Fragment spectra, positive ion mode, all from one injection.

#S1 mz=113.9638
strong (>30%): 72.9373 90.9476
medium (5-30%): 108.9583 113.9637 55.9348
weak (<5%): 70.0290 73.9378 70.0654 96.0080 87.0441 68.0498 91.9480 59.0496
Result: Probably not a sample metabolite as such: iron adduct ion, FeC2H4NO+. Observed at 522 s.

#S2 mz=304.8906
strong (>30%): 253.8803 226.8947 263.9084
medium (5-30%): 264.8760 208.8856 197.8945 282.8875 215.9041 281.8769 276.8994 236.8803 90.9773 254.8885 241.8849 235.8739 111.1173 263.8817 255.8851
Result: Likely inorganic or metal-containing ion. Observed at 509 s.

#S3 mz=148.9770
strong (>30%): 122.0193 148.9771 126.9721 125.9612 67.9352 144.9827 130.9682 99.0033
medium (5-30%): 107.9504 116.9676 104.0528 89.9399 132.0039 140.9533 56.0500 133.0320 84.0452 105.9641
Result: Likely inorganic or metal-containing ion. Observed at 523 s.

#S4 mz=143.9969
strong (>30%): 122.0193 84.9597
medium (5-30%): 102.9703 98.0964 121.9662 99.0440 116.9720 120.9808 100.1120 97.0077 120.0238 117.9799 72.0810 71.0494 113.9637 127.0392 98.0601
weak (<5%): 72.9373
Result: Unassigned. Observed at 515 s.

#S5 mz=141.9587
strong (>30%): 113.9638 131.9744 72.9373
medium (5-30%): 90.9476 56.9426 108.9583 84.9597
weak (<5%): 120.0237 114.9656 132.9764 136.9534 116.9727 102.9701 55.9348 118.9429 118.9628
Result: Likely inorganic or metal-containing ion. Observed at 518 s.

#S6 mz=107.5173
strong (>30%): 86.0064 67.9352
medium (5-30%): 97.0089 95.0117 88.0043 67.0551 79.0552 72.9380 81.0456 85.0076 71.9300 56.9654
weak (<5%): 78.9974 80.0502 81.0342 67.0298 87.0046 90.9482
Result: Unknown. Observed at 512 s.

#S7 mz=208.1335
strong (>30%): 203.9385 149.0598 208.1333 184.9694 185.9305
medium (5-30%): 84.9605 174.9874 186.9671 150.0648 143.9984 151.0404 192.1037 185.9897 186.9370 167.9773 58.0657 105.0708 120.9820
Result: Ion formula probably C12H18NO2+. Some main peaks are unassigned, so the spectrum may be mixed. Observed at 526 s.

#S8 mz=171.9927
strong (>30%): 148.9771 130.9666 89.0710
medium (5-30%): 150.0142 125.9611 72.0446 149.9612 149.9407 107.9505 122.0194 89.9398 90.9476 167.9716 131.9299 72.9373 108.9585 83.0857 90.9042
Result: Likely inorganic or metal-containing ion. Observed at 511 s.

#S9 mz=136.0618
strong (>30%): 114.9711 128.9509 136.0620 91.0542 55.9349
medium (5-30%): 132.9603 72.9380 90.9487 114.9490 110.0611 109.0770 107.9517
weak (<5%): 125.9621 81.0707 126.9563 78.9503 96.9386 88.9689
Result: Ion formula probably C5H6N5+. The call may need more than this one scan. Some main peaks are unassigned, so the spectrum may be mixed. Observed at 528 s.

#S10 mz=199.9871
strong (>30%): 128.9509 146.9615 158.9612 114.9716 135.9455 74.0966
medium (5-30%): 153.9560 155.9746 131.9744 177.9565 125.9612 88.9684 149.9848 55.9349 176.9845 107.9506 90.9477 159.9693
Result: Likely inorganic or metal-containing ion. Observed at 526 s.

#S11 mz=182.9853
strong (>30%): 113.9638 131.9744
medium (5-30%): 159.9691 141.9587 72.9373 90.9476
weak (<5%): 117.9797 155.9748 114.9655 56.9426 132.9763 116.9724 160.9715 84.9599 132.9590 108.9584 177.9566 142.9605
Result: Likely inorganic or metal-containing ion. Observed at 519 s.

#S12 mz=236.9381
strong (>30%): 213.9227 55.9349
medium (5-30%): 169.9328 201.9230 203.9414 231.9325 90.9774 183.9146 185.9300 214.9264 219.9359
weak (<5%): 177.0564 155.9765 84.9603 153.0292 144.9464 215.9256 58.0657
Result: Likely inorganic or metal-containing ion. Observed at 523 s.

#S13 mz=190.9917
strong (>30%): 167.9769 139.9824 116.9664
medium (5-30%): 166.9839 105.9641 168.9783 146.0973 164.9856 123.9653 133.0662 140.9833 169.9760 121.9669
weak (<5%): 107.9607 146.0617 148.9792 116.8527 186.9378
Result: Likely inorganic or metal-containing ion. Observed at 515 s.

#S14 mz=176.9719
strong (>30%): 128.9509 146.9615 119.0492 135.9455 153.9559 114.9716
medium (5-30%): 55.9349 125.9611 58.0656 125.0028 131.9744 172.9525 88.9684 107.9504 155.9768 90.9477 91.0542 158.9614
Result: Likely inorganic or metal-containing ion. Observed at 512 s.

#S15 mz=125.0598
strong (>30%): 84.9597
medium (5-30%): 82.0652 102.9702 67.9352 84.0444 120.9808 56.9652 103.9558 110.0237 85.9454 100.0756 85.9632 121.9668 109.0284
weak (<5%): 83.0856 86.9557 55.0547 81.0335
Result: Ion formula probably C7H9O2+. Possibly formed in the source. Some main peaks are unassigned, so the spectrum may be mixed. Observed at 519 s.

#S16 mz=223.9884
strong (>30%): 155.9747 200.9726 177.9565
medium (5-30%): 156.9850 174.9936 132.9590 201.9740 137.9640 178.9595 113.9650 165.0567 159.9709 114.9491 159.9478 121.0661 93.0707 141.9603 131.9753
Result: Likely inorganic or metal-containing ion. Observed at 528 s.

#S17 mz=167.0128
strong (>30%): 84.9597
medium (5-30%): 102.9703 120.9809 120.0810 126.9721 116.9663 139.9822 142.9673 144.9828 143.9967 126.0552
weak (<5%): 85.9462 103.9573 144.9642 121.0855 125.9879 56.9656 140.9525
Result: Probably not a sample metabolite as such: calcium adduct ion, CaC5H7N2O2+. Observed at 520 s.

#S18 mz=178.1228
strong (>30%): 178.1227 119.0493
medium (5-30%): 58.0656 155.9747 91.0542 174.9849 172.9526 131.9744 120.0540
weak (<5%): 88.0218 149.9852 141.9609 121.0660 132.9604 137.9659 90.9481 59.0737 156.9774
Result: The ion is C11H16NO+. This scan alone may not settle the call. Observed at 516 s.
Chance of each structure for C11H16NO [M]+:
(2-formylphenyl)methyl-trimethylazanium, C[N+](C)(C)Cc1ccccc1C=O 9%
(3-formylphenyl)methyl-trimethylazanium, C[N+](C)(C)Cc1cccc(C=O)c1 8%
trimethyl(phenacyl)azanium, C[N+](C)(C)CC(=O)c1ccccc1 6%
other 77%

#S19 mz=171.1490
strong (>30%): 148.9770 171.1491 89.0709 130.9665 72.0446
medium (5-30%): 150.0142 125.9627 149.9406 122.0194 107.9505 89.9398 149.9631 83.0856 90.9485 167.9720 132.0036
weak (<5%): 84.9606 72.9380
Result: Ion formula probably C9H19N2O+. Some main peaks are unassigned, so the spectrum may be mixed. Observed at 527 s.

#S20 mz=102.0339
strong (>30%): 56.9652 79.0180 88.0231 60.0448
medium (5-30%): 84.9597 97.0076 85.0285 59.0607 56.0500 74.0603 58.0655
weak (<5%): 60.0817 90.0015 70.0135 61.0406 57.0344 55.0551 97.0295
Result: Unassigned. Observed at 521 s.

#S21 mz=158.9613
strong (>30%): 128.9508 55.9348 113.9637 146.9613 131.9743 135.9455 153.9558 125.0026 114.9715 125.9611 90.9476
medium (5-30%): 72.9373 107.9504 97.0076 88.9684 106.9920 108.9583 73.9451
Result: Likely inorganic or metal-containing ion. Observed at 527 s.

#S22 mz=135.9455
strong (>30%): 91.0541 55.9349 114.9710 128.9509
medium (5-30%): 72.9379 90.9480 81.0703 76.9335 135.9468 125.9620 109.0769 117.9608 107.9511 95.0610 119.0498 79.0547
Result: Likely inorganic or metal-containing ion. Observed at 514 s.

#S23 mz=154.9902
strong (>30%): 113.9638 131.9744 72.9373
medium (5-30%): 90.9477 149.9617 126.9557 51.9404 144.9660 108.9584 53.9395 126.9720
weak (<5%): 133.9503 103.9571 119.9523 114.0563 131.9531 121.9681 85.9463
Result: Likely inorganic or metal-containing ion. Observed at 530 s.

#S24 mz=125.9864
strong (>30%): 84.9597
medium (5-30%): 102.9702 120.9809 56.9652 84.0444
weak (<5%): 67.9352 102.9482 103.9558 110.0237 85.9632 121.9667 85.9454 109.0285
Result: Probably not a sample metabolite as such: calcium adduct ion, CaC3H4NO2+. Observed at 520 s.

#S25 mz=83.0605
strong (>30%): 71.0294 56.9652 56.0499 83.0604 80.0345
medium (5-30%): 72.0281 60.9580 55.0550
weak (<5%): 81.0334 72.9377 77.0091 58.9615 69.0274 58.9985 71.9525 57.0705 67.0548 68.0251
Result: Ion formula probably C4H7N2+. This ion alone may not settle the call. Some main peaks are unassigned, so the spectrum may be mixed. Observed at 515 s.

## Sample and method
Organism: Mus musculus
Mass spectrometer: Q-Exactive
Preparation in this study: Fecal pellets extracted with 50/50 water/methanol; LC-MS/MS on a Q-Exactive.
Sample: genotype: LDLR knockout; cage: 1; time: collection 3; extract: 50/50 water/methanol; dose: 8 weeks; material: feces; medium: high-fat diet; treatment: intermittent hypoxia (IHH); setting: In chamber; latitude and longitude as deposited: 32.84 N, 117.26 W
Dataset: Mouse Fecal Metabolites
Repository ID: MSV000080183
